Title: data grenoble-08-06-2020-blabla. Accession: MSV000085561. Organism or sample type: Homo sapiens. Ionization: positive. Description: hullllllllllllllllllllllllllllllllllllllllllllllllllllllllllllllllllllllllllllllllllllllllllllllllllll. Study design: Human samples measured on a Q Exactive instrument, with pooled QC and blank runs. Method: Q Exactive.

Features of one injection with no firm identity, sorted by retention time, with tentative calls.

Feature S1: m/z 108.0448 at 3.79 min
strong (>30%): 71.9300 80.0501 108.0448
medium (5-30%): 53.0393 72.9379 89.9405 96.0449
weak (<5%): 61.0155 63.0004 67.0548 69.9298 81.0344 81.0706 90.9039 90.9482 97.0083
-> Composition C6H6NO+; not identified further. This scan alone may not settle the call.

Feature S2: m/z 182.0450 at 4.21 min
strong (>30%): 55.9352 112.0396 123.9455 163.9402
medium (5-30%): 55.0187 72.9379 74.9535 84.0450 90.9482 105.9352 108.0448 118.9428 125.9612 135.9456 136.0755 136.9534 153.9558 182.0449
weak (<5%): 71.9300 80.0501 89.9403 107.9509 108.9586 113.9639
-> Tentative composition C8H8NO4+. Much of the strong signal is not assigned to this ion.

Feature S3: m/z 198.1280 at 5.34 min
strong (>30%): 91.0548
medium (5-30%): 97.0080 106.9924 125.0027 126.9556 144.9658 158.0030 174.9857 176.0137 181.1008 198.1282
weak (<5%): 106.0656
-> Tentative composition C14H16N+. Another ion of the same compound would help confirm this.
Assigned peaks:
  198.1282 = C14H16N+ precursor
  91.0548 = C7H7+

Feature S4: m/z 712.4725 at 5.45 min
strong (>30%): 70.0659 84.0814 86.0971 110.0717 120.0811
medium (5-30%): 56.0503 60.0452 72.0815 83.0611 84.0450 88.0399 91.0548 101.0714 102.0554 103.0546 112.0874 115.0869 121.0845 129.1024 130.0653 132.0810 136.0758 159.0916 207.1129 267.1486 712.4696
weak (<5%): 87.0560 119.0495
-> Low-mass fragments fit 136.0758 C8H10NO+, 132.0810 C9H10N+, 130.0653 C9H8N+, 129.1024 C6H13N2O+, 120.0811 C8H10N+, 115.0869 C5H11N2O+, 112.0874 C5H10N3+, 110.0717 C5H8N3+, 103.0546 C8H7+, 102.0554 C4H8NO2+, 101.0714 C4H9N2O+, 91.0548 C7H7+, 88.0399 C3H6NO2+, 86.0971 C5H12N+, 84.0814 C5H10N+, 84.0450 C4H6NO+, 83.0611 C4H7N2+, 72.0815 C4H10N+, 70.0659 C4H8N+. Commonly read as 136.0758 (tyrosine immonium), 120.0811 (phenylalanine immonium), 110.0717 (histidine immonium), though other structures fit.

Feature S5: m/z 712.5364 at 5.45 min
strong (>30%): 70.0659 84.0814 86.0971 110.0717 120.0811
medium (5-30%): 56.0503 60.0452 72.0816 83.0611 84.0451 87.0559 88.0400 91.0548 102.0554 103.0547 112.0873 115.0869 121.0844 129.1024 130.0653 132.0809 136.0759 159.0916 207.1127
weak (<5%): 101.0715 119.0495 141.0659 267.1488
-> Tentative composition C41H70N5O5+.
Assigned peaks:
  207.1127 = C11H15N2O2+
  159.0916 = C10H11N2+
  141.0659 = C6H9N2O2+
  136.0759 = C8H10NO+
  132.0809 = C9H10N+
  130.0653 = C9H8N+
  129.1024 = C6H13N2O+
  120.0811 = C8H10N+
  119.0495 = C8H7O+
  115.0869 = C5H11N2O+
  112.0873 = C5H10N3+
  110.0717 = C5H8N3+
  103.0547 = C8H7+
  102.0554 = C4H8NO2+
  101.0715 = C4H9N2O+
  91.0548 = C7H7+
  88.0400 = C3H6NO2+
  87.0559 = C3H7N2O+
  86.0971 = C5H12N+
  84.0814 = C5H10N+
  84.0451 = C4H6NO+
  83.0611 = C4H7N2+
  72.0816 = C4H10N+
  70.0659 = C4H8N+
  60.0452 = C2H6NO+
  56.0503 = C3H6N+

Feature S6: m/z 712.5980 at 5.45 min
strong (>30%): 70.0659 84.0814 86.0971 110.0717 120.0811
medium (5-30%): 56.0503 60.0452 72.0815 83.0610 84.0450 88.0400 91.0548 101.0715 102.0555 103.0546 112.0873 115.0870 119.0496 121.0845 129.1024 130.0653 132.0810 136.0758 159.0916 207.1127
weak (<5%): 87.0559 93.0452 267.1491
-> Low-mass fragments fit 136.0758 C8H10NO+, 132.0810 C9H10N+, 130.0653 C9H8N+, 129.1024 C6H13N2O+, 120.0811 C8H10N+, 115.0870 C5H11N2O+, 112.0873 C5H10N3+, 110.0717 C5H8N3+, 103.0546 C8H7+, 102.0555 C4H8NO2+, 101.0715 C4H9N2O+, 91.0548 C7H7+, 88.0400 C3H6NO2+, 86.0971 C5H12N+, 84.0814 C5H10N+, 84.0450 C4H6NO+, 83.0610 C4H7N2+, 72.0815 C4H10N+, 70.0659 C4H8N+. Commonly read as 136.0758 (tyrosine immonium), 120.0811 (phenylalanine immonium), 110.0717 (histidine immonium), though other structures fit.

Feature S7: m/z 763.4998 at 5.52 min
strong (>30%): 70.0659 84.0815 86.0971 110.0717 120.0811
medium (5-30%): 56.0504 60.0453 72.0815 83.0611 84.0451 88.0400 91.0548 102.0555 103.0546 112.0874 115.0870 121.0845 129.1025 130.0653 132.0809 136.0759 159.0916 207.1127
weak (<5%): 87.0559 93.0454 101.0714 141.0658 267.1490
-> Low-mass fragments fit 136.0759 C8H10NO+, 132.0809 C9H10N+, 130.0653 C9H8N+, 129.1025 C6H13N2O+, 120.0811 C8H10N+, 115.0870 C5H11N2O+, 112.0874 C5H10N3+, 110.0717 C5H8N3+, 103.0546 C8H7+, 102.0555 C4H8NO2+, 91.0548 C7H7+, 88.0400 C3H6NO2+, 86.0971 C5H12N+, 84.0815 C5H10N+, 84.0451 C4H6NO+, 83.0611 C4H7N2+, 72.0815 C4H10N+, 70.0659 C4H8N+. Commonly read as 136.0759 (tyrosine immonium), 120.0811 (phenylalanine immonium), 110.0717 (histidine immonium), though other structures fit.

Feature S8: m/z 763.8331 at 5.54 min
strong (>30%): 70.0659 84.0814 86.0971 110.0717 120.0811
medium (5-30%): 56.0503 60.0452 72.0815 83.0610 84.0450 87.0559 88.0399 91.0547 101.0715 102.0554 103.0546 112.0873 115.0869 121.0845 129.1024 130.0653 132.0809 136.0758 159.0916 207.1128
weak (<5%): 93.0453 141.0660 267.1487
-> Low-mass fragments fit 136.0758 C8H10NO+, 132.0809 C9H10N+, 130.0653 C9H8N+, 129.1024 C6H13N2O+, 120.0811 C8H10N+, 115.0869 C5H11N2O+, 112.0873 C5H10N3+, 110.0717 C5H8N3+, 103.0546 C8H7+, 102.0554 C4H8NO2+, 101.0715 C4H9N2O+, 91.0547 C7H7+, 88.0399 C3H6NO2+, 87.0559 C3H7N2O+, 86.0971 C5H12N+, 84.0814 C5H10N+, 84.0450 C4H6NO+, 83.0610 C4H7N2+, 72.0815 C4H10N+, 70.0659 C4H8N+. Commonly read as 136.0758 (tyrosine immonium), 120.0811 (phenylalanine immonium), 110.0717 (histidine immonium), though other structures fit.
